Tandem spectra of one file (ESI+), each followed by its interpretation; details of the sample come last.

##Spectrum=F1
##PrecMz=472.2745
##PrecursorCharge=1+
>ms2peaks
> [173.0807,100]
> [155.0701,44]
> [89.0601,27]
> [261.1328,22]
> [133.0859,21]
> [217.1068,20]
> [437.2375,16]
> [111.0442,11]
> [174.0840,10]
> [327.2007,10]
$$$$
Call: [M+NH4]+ of C20H38O11; a weak lead is O=C(O)CCCCC(=O)OCCOCCOCCOCCOCCOCCOCCO or something close to it. Eluted at 171 s.
Fragment ions: 437.2375: C20H37O10+ loss of H2O + NH3; 327.2007: C14H31O8+; 217.1068: C10H17O5+; 173.0807: C8H13O4+; 133.0859: C6H13O3+; 111.0442: C6H7O2+; 89.0601: C4H9O2+
Possible structures for C20H38O11 [M+NH4]+ (probability): 0.42 O=C(O)CCCCC(=O)OCCOCCOCCOCCOCCOCCOCCO; 0.58 not listed

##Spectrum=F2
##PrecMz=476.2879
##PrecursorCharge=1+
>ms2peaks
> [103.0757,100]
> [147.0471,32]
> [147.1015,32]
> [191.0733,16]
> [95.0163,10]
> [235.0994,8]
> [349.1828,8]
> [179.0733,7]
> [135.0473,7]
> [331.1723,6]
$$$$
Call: Best ion formula, uncertain: C20H46NO9S+. Eluted at 171 s.
Fragment ions: 147.1015: C7H15O3+; 147.0471: C6H11O2S+; 135.0473: C5H11O2S+; 103.0757: C5H11O2+; 95.0163: C2H7O2S+

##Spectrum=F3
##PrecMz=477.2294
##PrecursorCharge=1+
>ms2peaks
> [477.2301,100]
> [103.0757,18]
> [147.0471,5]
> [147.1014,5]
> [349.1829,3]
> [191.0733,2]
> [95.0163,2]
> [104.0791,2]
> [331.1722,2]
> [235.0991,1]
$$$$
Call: [M+Na]+ of C20H38O11; a weak lead is O=C(O)CCCCC(=O)OCCOCCOCCOCCOCCOCCOCCO or something close to it. Another ion of the same compound would help confirm this. Eluted at 171 s.
Fragment ions: 477.2301: C20H38NaO11+ (precursor); 349.1829: C14H30NaO8+; 331.1722: C14H28NaO7+; 147.1014: C7H15O3+; 103.0757: C5H11O2+

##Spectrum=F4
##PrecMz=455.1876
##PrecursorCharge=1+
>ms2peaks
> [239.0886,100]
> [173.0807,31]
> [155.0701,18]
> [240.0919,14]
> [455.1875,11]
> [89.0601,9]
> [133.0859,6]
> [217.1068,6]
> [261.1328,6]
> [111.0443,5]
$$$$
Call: Best ion formula, uncertain: C20H32NaO10+. Eluted at 172 s.
Fragment ions: 455.1875: C20H32NaO10+ (precursor); 261.1328: C12H21O6+; 239.0886: C10H16NaO5+; 217.1068: C10H17O5+; 173.0807: C8H13O4+; 133.0859: C6H13O3+; 111.0443: C6H7O2+; 89.0601: C4H9O2+

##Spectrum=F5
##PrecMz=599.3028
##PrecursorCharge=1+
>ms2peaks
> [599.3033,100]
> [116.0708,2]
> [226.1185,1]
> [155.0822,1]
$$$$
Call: The ion is C25H52KO13+. Another ion of the same compound would help confirm this. Eluted at 172 s.

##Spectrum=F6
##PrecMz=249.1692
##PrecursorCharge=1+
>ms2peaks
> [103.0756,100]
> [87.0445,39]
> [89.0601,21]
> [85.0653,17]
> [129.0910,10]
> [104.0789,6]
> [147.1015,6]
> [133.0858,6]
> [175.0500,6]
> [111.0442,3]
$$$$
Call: Ion C12H25O5+, likely [M+H]+ of C12H24O5; structure open. Eluted at 172 s.
Fragment ions: 147.1015: C7H15O3+; 133.0858: C6H13O3+; 129.0910: C7H13O2+; 103.0756: C5H11O2+; 89.0601: C4H9O2+; 87.0445: C4H7O2+; 85.0653: C5H9O+

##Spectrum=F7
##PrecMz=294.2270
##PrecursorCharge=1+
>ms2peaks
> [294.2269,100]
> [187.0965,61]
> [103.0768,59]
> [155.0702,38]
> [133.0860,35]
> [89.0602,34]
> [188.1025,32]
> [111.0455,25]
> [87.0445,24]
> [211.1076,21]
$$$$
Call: Best ion formula, uncertain: C14H32NO5+. This scan alone may not settle the call. Eluted at 173 s.

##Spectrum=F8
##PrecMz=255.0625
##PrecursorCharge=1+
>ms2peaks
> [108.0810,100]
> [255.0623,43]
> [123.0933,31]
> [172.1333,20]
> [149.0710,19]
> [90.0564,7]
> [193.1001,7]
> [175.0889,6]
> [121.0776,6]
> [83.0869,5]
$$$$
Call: The ion is C10H16KO5+. Another ion of the same compound would help confirm this. Much of the strong signal is not assigned to this ion. Eluted at 174 s.

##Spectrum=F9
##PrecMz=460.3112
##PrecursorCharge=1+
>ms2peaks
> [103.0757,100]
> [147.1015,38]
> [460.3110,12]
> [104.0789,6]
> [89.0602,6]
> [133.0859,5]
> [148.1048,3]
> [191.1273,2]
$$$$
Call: [M+NH4]+ of C20H42O10, probably COCCOCCOCCOCCOCCOCCOCCOCCOCCOC. Class: Organooxygen compounds. Eluted at 174 s.
Fragment ions: 460.3110: C20H46NO10+ (precursor); 147.1015: C7H15O3+ (piece *CCOCCOCCOC); 133.0859: C6H13O3+ (piece *COCCOCCOC); 103.0757: C5H11O2+ (piece *CCOCCOC); 89.0602: C4H9O2+ (piece *COCCOC)
Possible structures for C20H42O10 [M+NH4]+ (probability): 0.74 COCCOCCOCCOCCOCCOCCOCCOCCOCCOC; 0.26 not listed

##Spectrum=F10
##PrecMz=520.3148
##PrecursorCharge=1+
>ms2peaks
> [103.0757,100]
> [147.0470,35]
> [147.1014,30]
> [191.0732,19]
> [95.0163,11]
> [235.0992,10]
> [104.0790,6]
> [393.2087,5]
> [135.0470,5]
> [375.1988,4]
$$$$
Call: Best ion formula, uncertain: C22H50NO10S+. Eluted at 175 s.
Fragment ions: 147.1014: C7H15O3+; 147.0470: C6H11O2S+; 135.0470: C5H11O2S+; 103.0757: C5H11O2+; 95.0163: C2H7O2S+

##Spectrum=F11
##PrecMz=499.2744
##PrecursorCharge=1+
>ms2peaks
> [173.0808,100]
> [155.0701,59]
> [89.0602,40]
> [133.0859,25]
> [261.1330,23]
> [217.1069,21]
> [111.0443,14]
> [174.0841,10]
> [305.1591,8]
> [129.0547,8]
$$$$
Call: [M+H]+ of C22H42O12; a weak lead is O=C(O)CCCCC(=O)OCCOCCOCCOCCOCCOCCOCCOCCO or something close to it. Eluted at 176 s.
Fragment ions: 305.1591: C14H25O7+; 261.1330: C12H21O6+; 217.1069: C10H17O5+; 173.0808: C8H13O4+; 133.0859: C6H13O3+; 129.0547: C6H9O3+; 111.0443: C6H7O2+; 89.0602: C4H9O2+
Possible structures for C22H42O12 [M+H]+ (probability): 0.40 O=C(O)CCCCC(=O)OCCOCCOCCOCCOCCOCCOCCOCCO; 0.04 O=C(CCCCC(=O)OCCOCCOCCOCCO)OCCOCCOCCOCCO; 0.56 not listed

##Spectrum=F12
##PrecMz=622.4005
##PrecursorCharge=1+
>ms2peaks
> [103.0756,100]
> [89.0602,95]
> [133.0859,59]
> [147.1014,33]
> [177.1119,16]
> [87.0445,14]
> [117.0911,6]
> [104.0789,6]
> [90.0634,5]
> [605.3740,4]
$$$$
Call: [M+NH4]+ of C27H56O14; best candidate, uncertain: COCCOCCOCCOCCOCCOCCOCCOCCOCCOCCOCCOCCOCCO. Class: Organooxygen compounds. Eluted at 177 s.
Fragment ions: 605.3740: C27H57O14+ loss of NH3; 177.1119: C8H17O4+; 147.1014: C7H15O3+; 133.0859: C6H13O3+; 117.0911: C6H13O2+; 103.0756: C5H11O2+; 89.0602: C4H9O2+; 87.0445: C4H7O2+
Possible structures for C27H56O14 [M+NH4]+ (probability): 0.65 COCCOCCOCCOCCOCCOCCOCCOCCOCCOCCOCCOCCOCCO; 0.35 not listed

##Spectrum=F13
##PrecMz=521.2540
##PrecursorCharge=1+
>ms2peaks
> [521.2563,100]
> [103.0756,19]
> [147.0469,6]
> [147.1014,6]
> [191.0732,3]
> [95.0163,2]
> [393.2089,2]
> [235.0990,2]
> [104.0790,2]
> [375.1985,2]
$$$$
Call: Ion C22H42NaO12+, likely [M+Na]+ of C22H42O12; structure open. Another ion of the same compound would help confirm this. Eluted at 177 s.
Fragment ions: 521.2563: C22H42NaO12+ (precursor); 393.2089: C16H34NaO9+; 375.1985: C16H32NaO8+; 147.1014: C7H15O3+; 103.0756: C5H11O2+

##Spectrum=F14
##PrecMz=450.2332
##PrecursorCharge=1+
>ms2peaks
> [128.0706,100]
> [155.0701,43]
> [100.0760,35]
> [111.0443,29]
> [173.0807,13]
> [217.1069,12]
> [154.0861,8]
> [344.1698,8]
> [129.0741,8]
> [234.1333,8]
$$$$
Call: Best ion formula, uncertain: C20H36NO10+. Eluted at 178 s.
Fragment ions: 344.1698: C16H26NO7+; 234.1333: C10H20NO5+; 217.1069: C10H17O5+; 173.0807: C8H13O4+; 154.0861: C8H12NO2+; 111.0443: C6H7O2+

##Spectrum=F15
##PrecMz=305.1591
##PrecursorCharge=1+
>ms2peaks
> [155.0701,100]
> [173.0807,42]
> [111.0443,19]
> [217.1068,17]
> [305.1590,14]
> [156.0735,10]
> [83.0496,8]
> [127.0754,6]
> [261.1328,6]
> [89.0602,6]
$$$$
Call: Ion C14H25O7+, likely [M+H]+ of C14H24O7; structure open. Eluted at 179 s.
Fragment ions: 305.1590: C14H25O7+ (precursor); 261.1328: C12H21O6+ loss of C2H4O; 217.1068: C10H17O5+ loss of C4H8O2; 173.0807: C8H13O4+; 127.0754: C7H11O2+; 111.0443: C6H7O2+; 89.0602: C4H9O2+; 83.0496: C5H7O+
Possible structures (probability): 0.37 1,4,7,10,13-pentaoxacyclononadecane-14,19-dione, O=C1CCCCC(=O)OCCOCCOCCOCCO1 as [M+H]+; 0.08 bis[2-(2-hydroxyethoxy)ethyl] hexanedioate, O=C(CCCCC(=O)OCCOCCO)OCCOCCO as [M+H-H2O]+; 0.55 not listed

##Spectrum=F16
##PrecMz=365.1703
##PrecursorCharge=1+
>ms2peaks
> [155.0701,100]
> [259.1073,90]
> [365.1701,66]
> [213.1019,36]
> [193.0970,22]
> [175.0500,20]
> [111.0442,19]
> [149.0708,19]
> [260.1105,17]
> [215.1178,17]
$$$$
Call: Ion C18H25N2O6+, likely [M+H]+ of C18H24N2O6; structure open. Eluted at 179 s.
Fragment ions: 365.1701: C18H25N2O6+ (precursor); 259.1073: C14H15N2O3+; 215.1178: C13H15N2O+; 213.1019: C13H13N2O+; 193.0970: C10H13N2O2+; 175.0500: C9H7N2O2+; 149.0708: C8H9N2O+; 111.0442: C6H7O2+

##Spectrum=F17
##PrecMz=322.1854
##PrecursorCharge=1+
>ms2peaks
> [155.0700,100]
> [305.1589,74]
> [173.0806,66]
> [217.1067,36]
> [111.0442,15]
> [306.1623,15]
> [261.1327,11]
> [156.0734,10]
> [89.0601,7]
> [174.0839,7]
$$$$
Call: [M+NH4]+ of C14H24O7; best candidate, uncertain: 1,4,7,10,13-pentaoxacyclononadecane-14,19-dione, O=C1CCCCC(=O)OCCOCCOCCOCCO1. Eluted at 181 s.
Fragment ions: 305.1589: C14H25O7+ loss of NH3; 261.1327: C12H21O6+ loss of C2H7NO; 217.1067: C10H17O5+; 173.0806: C8H13O4+; 111.0442: C6H7O2+; 89.0601: C4H9O2+
Possible structures for C14H24O7 [M+NH4]+ (probability): 0.53 1,4,7,10,13-pentaoxacyclononadecane-14,19-dione, O=C1CCCCC(=O)OCCOCCOCCOCCO1; 0.47 not listed

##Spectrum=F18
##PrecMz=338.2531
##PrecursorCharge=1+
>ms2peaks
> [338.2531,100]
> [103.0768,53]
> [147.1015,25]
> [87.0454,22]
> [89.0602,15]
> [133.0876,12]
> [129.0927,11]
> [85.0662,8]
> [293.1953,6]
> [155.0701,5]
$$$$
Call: Best ion formula, uncertain: C16H36NO6+. This scan alone may not settle the call. Eluted at 181 s.

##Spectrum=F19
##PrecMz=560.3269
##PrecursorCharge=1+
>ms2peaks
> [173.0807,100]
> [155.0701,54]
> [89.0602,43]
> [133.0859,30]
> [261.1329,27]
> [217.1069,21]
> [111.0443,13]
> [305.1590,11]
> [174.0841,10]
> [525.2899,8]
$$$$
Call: [M+NH4]+ of C24H46O13; a weak lead is O=C(O)CCCCC(=O)OCCOCCOCCOCCOCCOCCOCCOCCOCCO or something close to it. Eluted at 182 s.
Fragment ions: 525.2899: C24H45O12+ loss of H2O + NH3; 305.1590: C14H25O7+; 261.1329: C12H21O6+; 217.1069: C10H17O5+; 173.0807: C8H13O4+; 133.0859: C6H13O3+; 111.0443: C6H7O2+; 89.0602: C4H9O2+
Possible structures for C24H46O13 [M+NH4]+ (probability): 0.41 O=C(O)CCCCC(=O)OCCOCCOCCOCCOCCOCCOCCOCCOCCO; 0.59 not listed

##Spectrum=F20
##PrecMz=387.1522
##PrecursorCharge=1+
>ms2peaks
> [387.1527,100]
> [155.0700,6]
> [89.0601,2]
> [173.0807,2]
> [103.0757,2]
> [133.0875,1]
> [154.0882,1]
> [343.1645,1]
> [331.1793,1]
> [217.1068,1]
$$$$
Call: Best ion formula, uncertain: C18H24N2NaO6+. Another ion of the same compound would help confirm this. Eluted at 182 s.
Fragment ions: 387.1527: C18H24N2NaO6+ (precursor); 343.1645: C17H24N2NaO4+ loss of CO2; 217.1068: C10H17O5+; 173.0807: C8H13O4+; 103.0757: C5H11O2+; 89.0601: C4H9O2+

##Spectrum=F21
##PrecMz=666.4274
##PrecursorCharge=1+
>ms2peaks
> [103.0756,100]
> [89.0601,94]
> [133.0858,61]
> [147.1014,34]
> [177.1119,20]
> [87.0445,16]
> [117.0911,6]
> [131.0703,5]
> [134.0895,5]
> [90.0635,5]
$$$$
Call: [M+NH4]+ of C29H60O15, probably COCCOCCOCCOCCOCCOCCOCCOCCOCCOCCOCCOCCOCCOCCO. Class: Organooxygen compounds. Eluted at 183 s.
Fragment ions: 177.1119: C8H17O4+; 147.1014: C7H15O3+ (piece *CCOCCOCCOC); 133.0858: C6H13O3+; 131.0703: C6H11O3+; 117.0911: C6H13O2+; 103.0756: C5H11O2+ (piece *CCOCCOC); 89.0601: C4H9O2+; 87.0445: C4H7O2+
Possible structures for C29H60O15 [M+NH4]+ (probability): 0.72 COCCOCCOCCOCCOCCOCCOCCOCCOCCOCCOCCOCCOCCOCCO; 0.28 not listed

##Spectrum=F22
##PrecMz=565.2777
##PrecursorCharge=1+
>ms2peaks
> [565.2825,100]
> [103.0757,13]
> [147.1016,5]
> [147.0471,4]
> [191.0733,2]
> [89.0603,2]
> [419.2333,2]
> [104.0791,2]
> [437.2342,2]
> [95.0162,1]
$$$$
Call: By mass alone: 103.0757 C5H11O2+, 89.0603 C4H9O2+. Eluted at 183 s.

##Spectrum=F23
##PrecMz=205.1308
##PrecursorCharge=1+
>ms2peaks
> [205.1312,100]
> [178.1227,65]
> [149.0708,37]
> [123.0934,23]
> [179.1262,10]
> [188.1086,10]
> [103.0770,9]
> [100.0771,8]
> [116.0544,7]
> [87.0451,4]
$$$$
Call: The ion is C10H18N2NaO+. This scan alone may not settle the call. Much of the strong signal is not assigned to this ion. Eluted at 184 s.

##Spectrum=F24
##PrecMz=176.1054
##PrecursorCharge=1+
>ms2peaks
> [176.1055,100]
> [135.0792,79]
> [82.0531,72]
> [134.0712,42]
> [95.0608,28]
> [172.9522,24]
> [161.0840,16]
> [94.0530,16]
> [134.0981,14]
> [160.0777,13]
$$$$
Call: By mass alone: 134.0712 C7H8N3+. Eluted at 185 s.

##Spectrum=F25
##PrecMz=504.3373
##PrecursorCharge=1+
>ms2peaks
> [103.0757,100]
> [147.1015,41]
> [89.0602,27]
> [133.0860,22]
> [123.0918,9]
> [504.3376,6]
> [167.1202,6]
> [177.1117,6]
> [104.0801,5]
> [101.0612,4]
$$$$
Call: Ion C22H50NO11+, likely [M+NH4]+ of C22H46O11; structure open. Class: Organooxygen compounds. Eluted at 185 s.
Fragment ions: 504.3376: C22H50NO11+ (precursor); 177.1117: C8H17O4+; 147.1015: C7H15O3+; 133.0860: C6H13O3+; 103.0757: C5H11O2+; 89.0602: C4H9O2+
Possible structures for C22H46O11 [M+NH4]+ (probability): 0.27 COCCOCCOCCOCCOCCOCCOCCOCCOCCOCCOC; 0.73 not listed

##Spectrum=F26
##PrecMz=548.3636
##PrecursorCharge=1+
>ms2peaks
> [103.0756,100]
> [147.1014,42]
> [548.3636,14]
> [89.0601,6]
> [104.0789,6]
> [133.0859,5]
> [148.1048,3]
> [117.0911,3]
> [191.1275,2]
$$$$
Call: [M+NH4]+ of C24H50O12; best candidate, uncertain: COCCOCCOCCOCCOCCOCCOCCOCCOCCOCCOCCOC. Class: Organooxygen compounds. Eluted at 186 s.
Fragment ions: 548.3636: C24H54NO12+ (precursor); 147.1014: C7H15O3+; 133.0859: C6H13O3+; 103.0756: C5H11O2+; 89.0601: C4H9O2+
Possible structures for C24H50O12 [M+NH4]+ (probability): 0.56 COCCOCCOCCOCCOCCOCCOCCOCCOCCOCCOCCOC; 0.44 not listed

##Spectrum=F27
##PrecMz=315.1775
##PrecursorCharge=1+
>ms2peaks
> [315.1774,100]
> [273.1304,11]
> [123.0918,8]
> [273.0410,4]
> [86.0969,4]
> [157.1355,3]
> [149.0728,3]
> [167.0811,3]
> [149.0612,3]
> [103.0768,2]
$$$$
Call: Precursor loses C3H6 to 273.1304. By mass alone: 123.0918 C7H11N2+, 86.0969 C5H12N+. Eluted at 187 s.

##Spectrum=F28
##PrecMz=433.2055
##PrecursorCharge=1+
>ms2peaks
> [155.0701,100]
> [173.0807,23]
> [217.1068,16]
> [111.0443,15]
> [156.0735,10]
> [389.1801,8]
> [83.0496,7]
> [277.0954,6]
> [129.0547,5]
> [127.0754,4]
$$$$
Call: [M+H]+ of C20H32O10; best candidate, uncertain: 1,4,7,14,17,20-hexaoxacyclohexacosane-8,13,21,26-tetrone, O=C1CCCCC(=O)OCCOCCOC(=O)CCCCC(=O)OCCOCCO1. Class: Carboxylic acids and derivatives. Eluted at 187 s.
Fragment ions: 389.1801: C18H29O9+ loss of C2H4O; 217.1068: C10H17O5+; 173.0807: C8H13O4+; 129.0547: C6H9O3+; 127.0754: C7H11O2+; 111.0443: C6H7O2+; 83.0496: C5H7O+
Possible structures for C20H32O10 [M+H]+ (probability): 0.67 1,4,7,14,17,20-hexaoxacyclohexacosane-8,13,21,26-tetrone, O=C1CCCCC(=O)OCCOCCOC(=O)CCCCC(=O)OCCOCCO1; 0.33 not listed

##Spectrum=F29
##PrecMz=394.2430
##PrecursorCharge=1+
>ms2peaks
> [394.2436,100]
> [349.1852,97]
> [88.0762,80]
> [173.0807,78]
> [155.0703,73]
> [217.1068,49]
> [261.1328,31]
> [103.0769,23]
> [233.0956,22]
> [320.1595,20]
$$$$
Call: Best ion formula, uncertain: C18H36NO8+. This scan alone may not settle the call. Eluted at 188 s.
Fragment ions: 394.2436: C18H36NO8+ (precursor); 349.1852: C16H29O8+ loss of C2H7N; 261.1328: C12H21O6+; 217.1068: C10H17O5+; 173.0807: C8H13O4+; 88.0762: C4H10NO+

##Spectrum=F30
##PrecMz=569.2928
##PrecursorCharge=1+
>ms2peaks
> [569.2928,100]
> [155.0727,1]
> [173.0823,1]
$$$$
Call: The ion is C24H50KO12+. Another ion of the same compound would help confirm this. Eluted at 188 s.

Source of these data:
Species: Homo sapiens
Instrument: Q Exactive
Study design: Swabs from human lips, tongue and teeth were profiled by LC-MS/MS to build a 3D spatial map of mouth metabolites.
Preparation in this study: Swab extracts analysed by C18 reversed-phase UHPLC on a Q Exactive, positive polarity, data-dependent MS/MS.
Material: mouth swab
Method: C18 RP-UHPLC, Q Exactive, positive mode
Dataset: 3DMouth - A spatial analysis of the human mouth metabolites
